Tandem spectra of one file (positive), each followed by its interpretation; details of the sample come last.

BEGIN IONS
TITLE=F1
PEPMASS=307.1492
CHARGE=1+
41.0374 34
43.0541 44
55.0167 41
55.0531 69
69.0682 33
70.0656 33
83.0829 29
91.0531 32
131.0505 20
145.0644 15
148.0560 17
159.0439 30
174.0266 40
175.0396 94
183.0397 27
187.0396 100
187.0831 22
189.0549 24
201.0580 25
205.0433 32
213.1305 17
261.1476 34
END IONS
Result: Low-mass fragments fit 70.0656 C4H8N+, 55.0531 C4H7+, 55.0167 C3H3O+, 43.0541 C3H7+. Possible markers: 70.0656 (proline immonium). Formula: undetermined. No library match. RT = 696 s

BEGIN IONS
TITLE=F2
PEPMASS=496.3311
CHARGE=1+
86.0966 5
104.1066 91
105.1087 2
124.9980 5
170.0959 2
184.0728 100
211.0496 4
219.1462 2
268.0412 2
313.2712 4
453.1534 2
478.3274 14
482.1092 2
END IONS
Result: Low-mass fragments fit 104.1066 C5H14NO+, 86.0966 C5H12N+. Possible markers: 104.1066 (choline). Formula: undetermined. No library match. RT = 421 s

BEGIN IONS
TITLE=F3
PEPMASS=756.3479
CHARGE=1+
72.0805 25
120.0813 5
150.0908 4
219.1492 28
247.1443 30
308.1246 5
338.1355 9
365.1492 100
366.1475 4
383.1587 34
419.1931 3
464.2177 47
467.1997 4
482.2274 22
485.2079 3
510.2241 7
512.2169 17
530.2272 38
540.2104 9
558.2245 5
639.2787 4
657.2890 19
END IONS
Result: Low-mass fragments fit 72.0805 C4H10N+. Ranked ion formulas (unconfirmed): C43H54N3O5S2+ (100% of fragment height). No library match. RT = 356 s

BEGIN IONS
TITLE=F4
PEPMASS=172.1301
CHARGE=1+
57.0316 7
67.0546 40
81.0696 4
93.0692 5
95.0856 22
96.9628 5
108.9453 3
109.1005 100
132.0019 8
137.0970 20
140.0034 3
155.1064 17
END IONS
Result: Formula: undetermined. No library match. RT = 516 s

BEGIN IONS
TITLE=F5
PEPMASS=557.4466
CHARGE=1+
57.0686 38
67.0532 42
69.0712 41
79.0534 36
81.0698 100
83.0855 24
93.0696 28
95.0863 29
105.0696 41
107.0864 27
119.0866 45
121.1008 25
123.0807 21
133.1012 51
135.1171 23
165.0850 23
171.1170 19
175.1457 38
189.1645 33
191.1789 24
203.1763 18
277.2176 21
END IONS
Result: Low-mass fragments fit 171.1170 C13H15+, 135.1171 C10H15+, 133.1012 C10H13+, 123.0807 C8H11O+, 121.1008 C9H13+, 107.0864 C8H11+, 105.0696 C8H9+, 95.0863 C7H11+, 93.0696 C7H9+, 83.0855 C6H11+, 81.0698 C6H9+, 79.0534 C6H7+. Formula: undetermined. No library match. RT = 430 s

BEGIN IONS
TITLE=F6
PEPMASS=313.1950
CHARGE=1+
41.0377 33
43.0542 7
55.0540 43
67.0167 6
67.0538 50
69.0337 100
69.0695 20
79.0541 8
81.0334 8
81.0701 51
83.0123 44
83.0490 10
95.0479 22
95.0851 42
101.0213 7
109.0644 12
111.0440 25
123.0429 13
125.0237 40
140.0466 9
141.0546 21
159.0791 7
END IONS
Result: Low-mass fragments fit 95.0851 C7H11+, 83.0123 C4H3O2+, 81.0701 C6H9+, 79.0541 C6H7+, 69.0695 C5H9+, 69.0337 C4H5O+, 67.0538 C5H7+, 55.0540 C4H7+, 43.0542 C3H7+, 41.0377 C3H5+. Formula: undetermined. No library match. RT = 323 s

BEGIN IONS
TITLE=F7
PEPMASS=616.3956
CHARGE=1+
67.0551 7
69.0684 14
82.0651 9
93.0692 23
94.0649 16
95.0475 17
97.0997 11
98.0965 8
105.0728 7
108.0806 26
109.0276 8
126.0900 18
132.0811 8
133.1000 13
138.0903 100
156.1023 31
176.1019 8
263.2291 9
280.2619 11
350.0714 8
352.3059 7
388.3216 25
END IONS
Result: Low-mass fragments fit 156.1023 C8H14NO2+, 132.0811 C9H10N+, 108.0806 C7H10N+, 98.0965 C6H12N+, 94.0649 C6H8N+, 93.0692 C7H9+, 82.0651 C5H8N+, 67.0551 C5H7+. Formula: undetermined. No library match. RT = 605 s

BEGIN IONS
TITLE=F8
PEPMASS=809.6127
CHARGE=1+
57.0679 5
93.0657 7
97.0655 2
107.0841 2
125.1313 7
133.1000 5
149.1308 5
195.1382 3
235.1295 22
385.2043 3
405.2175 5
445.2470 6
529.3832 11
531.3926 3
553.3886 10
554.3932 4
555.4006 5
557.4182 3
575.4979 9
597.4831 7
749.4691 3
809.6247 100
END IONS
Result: Low-mass fragments fit 125.1313 C9H17+, 97.0655 C6H9O+. Formula: undetermined. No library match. RT = 736 s

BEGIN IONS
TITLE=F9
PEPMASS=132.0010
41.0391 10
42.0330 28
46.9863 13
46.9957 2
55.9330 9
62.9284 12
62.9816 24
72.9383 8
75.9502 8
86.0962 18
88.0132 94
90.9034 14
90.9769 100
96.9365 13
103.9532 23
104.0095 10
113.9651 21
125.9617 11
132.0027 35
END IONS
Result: Reads as inorganic or metal-containing ion. This scan alone may not settle the call. Confidence 0.78. RT = 809 s

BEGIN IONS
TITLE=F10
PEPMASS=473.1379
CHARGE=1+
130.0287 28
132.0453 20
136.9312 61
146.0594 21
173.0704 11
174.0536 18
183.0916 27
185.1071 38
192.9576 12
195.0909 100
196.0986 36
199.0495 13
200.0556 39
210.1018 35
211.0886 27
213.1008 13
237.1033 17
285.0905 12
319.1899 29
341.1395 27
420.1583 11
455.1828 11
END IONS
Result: Formula: undetermined. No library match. RT = 426 s

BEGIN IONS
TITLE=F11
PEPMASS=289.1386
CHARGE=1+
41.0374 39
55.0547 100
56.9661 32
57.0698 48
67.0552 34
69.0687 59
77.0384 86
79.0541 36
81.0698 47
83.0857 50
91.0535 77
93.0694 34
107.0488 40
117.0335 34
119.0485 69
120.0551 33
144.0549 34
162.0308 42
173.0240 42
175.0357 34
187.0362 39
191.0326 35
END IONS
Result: Low-mass fragments fit 144.0549 C8H6N3+, 93.0694 C7H9+, 91.0535 C7H7+, 83.0857 C6H11+, 81.0698 C6H9+, 79.0541 C6H7+, 77.0384 C6H5+, 69.0687 C5H9+, 67.0552 C5H7+, 57.0698 C4H9+, 55.0547 C4H7+. Possible markers: 91.0535 (benzyl or tropylium). Ranked ion formulas (unconfirmed): C12H21N2O6+ (78% of fragment height). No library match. RT = 464 s

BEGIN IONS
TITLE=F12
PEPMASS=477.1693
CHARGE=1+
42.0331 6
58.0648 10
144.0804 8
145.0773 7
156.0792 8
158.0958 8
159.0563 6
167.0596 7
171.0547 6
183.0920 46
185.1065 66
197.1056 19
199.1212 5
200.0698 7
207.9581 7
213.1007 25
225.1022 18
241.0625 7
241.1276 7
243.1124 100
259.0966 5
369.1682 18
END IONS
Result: Low-mass fragments fit 158.0958 C11H12N+, 144.0804 C10H10N+, 58.0648 C3H8N+, 42.0331 C2H4N+. Formula: undetermined. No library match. RT = 316 s

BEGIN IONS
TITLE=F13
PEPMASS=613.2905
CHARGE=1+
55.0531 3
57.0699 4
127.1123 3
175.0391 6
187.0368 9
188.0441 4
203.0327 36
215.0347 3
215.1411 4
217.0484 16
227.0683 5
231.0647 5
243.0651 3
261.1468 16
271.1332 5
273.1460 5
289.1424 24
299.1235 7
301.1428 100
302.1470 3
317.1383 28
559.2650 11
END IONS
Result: Ranked ion formulas (unconfirmed): C34H46O8P+ (97% of fragment height). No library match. RT = 544 s

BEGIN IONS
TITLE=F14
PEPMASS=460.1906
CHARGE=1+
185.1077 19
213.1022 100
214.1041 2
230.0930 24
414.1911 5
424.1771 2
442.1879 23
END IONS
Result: Ranked ion formulas (unconfirmed): C19H30N3O10+ (73% of fragment height). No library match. RT = 313 s

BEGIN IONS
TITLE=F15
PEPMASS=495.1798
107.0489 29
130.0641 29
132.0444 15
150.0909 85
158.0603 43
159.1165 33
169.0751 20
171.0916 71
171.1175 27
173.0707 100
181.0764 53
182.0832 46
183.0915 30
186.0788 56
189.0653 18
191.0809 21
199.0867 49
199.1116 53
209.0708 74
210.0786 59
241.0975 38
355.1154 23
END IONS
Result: Low-mass fragments fit 171.1175 C13H15+, 159.1165 C12H15+. Ranked ion formulas (unconfirmed): C19H31N2O13+ (96% of fragment height). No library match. RT = 341 s

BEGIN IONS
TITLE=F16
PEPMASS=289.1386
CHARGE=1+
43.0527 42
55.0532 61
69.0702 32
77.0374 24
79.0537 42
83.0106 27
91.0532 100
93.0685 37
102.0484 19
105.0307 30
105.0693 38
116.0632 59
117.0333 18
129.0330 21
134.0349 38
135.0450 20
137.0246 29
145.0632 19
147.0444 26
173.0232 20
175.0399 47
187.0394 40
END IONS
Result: Low-mass fragments fit 105.0693 C8H9+, 79.0537 C6H7+, 69.0702 C5H9+, 55.0532 C4H7+. Formula: undetermined. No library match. RT = 509 s

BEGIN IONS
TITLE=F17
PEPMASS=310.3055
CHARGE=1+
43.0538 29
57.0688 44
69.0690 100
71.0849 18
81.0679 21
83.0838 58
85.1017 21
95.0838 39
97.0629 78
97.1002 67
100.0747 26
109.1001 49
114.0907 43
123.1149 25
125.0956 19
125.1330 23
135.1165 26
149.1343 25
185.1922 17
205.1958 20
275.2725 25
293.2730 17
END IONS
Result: Low-mass fragments fit 97.1002 C7H13+, 85.1017 C6H13+, 71.0849 C5H11+, 69.0690 C5H9+, 57.0688 C4H9+, 43.0538 C3H7+. Formula: undetermined. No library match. RT = 545 s

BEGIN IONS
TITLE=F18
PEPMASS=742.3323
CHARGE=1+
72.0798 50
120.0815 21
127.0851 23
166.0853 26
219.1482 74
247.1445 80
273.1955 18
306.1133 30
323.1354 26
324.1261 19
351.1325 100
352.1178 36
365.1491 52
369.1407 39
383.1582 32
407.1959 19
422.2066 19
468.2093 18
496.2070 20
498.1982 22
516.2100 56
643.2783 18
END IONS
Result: Low-mass fragments fit 120.0815 C8H10N+, 72.0798 C4H10N+. Possible markers: 120.0815 (phenylalanine immonium). Formula: undetermined. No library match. RT = 343 s

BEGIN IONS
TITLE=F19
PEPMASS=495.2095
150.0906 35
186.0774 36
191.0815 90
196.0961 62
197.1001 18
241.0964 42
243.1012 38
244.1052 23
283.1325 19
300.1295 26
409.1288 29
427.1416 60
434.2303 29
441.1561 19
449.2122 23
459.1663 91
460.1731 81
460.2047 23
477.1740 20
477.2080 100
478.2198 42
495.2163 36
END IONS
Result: Mass differences fit H2O + NH3 to 460.1731. Formula: undetermined. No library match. RT = 342 s

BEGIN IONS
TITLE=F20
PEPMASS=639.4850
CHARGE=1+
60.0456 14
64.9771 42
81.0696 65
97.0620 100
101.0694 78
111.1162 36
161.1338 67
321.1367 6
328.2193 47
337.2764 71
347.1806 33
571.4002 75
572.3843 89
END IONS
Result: Low-mass fragments fit 111.1162 C8H15+, 81.0696 C6H9+. Formula: undetermined. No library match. RT = 657 s

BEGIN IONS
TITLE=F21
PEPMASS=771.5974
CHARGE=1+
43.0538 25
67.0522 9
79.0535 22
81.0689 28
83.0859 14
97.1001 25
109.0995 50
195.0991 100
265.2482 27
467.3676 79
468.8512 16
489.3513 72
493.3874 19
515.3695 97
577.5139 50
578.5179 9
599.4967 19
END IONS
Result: Low-mass fragments fit 97.1001 C7H13+, 83.0859 C6H11+, 79.0535 C6H7+, 43.0538 C3H7+. Formula: undetermined. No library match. RT = 766 s

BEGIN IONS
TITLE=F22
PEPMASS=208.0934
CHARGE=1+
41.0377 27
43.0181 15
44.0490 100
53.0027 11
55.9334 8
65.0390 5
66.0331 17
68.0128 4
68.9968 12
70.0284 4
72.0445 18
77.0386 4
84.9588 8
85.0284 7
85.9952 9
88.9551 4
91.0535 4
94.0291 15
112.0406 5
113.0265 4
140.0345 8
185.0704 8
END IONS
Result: Low-mass fragments fit 85.0284 C4H5O2+, 72.0445 C3H6NO+, 66.0331 C4H4N+, 65.0390 C5H5+, 44.0490 C2H6N+, 43.0181 C2H3O+, 41.0377 C3H5+. Formula: undetermined. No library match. RT = 313 s

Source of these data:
Species: Penicillium atrosanguineum
MS platform: 6545 Q-TOF LC/MS
Study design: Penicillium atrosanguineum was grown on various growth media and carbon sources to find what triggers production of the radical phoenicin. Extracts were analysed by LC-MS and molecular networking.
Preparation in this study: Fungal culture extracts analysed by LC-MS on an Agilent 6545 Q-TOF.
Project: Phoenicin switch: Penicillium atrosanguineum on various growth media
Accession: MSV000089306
